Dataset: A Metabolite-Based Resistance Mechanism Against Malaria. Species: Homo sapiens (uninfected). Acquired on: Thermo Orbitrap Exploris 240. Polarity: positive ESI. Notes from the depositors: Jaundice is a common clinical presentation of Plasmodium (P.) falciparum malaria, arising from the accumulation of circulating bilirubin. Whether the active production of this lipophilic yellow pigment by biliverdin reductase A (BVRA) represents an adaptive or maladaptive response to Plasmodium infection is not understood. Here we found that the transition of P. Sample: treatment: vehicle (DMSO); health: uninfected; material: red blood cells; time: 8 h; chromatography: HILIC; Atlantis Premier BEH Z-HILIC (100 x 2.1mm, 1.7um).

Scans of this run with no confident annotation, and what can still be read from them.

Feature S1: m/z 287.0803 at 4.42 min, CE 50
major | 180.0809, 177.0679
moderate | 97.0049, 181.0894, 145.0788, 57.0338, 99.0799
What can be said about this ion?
Best ion formula, uncertain: C9H21O6P2+. Confidence 0.70.
Possible structures for C9H20O6P2 [M+H]+ (probability): CCC1(COP(C)(=O)OC)COP(C)(=O)OC1 (0.37) | something else (0.63)
Fragment ions: 177.0679 = C7H14O3P+ | 99.0799 = C6H11O+ | 97.0049 = CH6O3P+ | 57.0338 = C3H5O+

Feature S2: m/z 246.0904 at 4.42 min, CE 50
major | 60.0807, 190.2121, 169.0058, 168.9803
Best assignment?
Composition C9H16N3O3S+; not identified further. Likely class: Carboxylic acids and derivatives. A better scan would help confirm this. Confidence 0.97.
Possible structures for C9H15N3O3S [M+H]+ (probability): C[N+](C)(C)C(CC1NC(=S)NC1=O)C(=O)[O-] (in silico) (0.07) | C[N+](C)(C)C(C(=O)[O-])C(O)c1c[nH]c(=S)[nH]1 (0.05) | something else (0.88)
Fragment ions: 169.0058 = C6H5N2O2S+ (C3H11NO lost) | 60.0807 = C3H10N+

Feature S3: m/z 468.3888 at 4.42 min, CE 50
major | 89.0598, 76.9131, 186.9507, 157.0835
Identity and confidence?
Composition C24H54NO7+; not identified further. A better scan would help confirm this. Much of the strong signal is not assigned to this ion.

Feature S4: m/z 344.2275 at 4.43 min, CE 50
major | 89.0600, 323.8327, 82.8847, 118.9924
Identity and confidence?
Tentatively heptaethylene glycol, OCCOCCOCCOCCOCCOCCOCCO (C14H30O8, [M+NH4]+). Much of the strong signal is not assigned to this ion.

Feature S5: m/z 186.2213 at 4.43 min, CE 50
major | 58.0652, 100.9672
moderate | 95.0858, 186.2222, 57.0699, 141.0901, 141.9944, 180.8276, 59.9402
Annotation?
Composition C12H28N+; not identified further. The spectrum may be mixed.

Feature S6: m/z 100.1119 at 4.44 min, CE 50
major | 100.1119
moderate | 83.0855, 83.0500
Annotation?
Composition C6H14N+; not identified further. A better scan would help confirm this. Confidence 0.98.
Fragment ions: 100.1119 = precursor | 83.0855 = C6H11+ (NH3 lost)

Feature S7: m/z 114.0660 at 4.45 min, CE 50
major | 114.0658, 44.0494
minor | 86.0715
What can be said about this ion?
Likely Creatinine, CN1CC(=O)NC1=N (C4H7N3O, [M+H]+). Confidence 0.85.
Possible structures for C4H7N3O [M+H]+ (probability): Creatinine, CN1CC(=O)NC1=N (0.85) | something else (0.15)
Fragment ions: 114.0658 = precursor | 86.0715 = C3H8N3+ (CO lost) | 44.0494 = C2H6N+ (C2H2N2O lost)

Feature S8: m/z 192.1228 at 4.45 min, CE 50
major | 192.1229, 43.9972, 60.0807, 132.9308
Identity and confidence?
Best ion formula, uncertain: C8H18NO4+.

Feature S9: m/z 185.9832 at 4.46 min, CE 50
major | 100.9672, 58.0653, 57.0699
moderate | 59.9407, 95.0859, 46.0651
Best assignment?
Likely inorganic or metal-containing ion. A better scan would help confirm this. Confidence 0.78. The spectrum may be mixed.

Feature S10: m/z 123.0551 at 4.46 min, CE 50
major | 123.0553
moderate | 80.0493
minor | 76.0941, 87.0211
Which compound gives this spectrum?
Ion C6H7N2O+, likely [M+H]+ of C6H6N2O; structure open. Confidence 0.84.
Possible structures for C6H6N2O [M+H]+ (probability): Nicotinamide, NC(=O)c1cccnc1 (0.43) | Isonicotinamide, NC(=O)c1ccncc1 (0.09) | 4H-pyrrolo[1,2-e][1,2,5]oxadiazine, C1=NOc2cccn2C1 (0.05) | something else (0.43)
Fragment ions: 123.0553 = precursor | 80.0493 = C5H6N+ (HNCO lost)

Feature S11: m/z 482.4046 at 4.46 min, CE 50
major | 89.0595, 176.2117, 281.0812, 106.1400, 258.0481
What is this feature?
Composition C25H56NO7+; not identified further. A better scan would help confirm this. Much of the strong signal is not assigned to this ion.

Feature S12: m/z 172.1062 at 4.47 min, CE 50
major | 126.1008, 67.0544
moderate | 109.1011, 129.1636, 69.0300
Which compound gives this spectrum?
Neutral losses: CH2O2 to 126.1008. No confident formula. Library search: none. The spectrum may be mixed.

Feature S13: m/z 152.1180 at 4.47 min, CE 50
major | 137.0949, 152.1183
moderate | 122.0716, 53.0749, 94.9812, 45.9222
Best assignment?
Ion C8H14N3+, likely [M+H]+ of C8H13N3; structure open. Confidence 0.89.
Possible structures for C8H13N3 [M+H]+ (probability): 4-tert-butylpyrimidin-2-amine, CC(C)(C)c1ccnc(N)n1 (0.07) | 2,4-dimethylbenzene-1,3,5-triamine, Cc1c(N)cc(N)c(C)c1N (0.05) | something else (0.88)
Fragment ions: 152.1183 = precursor | 137.0949 = C7H11N3+• | 122.0716 = C6H8N3+ (C2H6 lost)

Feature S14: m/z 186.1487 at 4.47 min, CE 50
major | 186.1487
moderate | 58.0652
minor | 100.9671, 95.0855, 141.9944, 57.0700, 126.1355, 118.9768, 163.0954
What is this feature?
Composition C10H20NO2+; not identified further. A better scan would help confirm this.

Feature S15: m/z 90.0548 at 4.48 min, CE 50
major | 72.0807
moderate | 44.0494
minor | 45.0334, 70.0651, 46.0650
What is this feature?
Ion C3H8NO2+, likely [M+H]+ of C3H7NO2; structure open. The spectrum may be mixed.
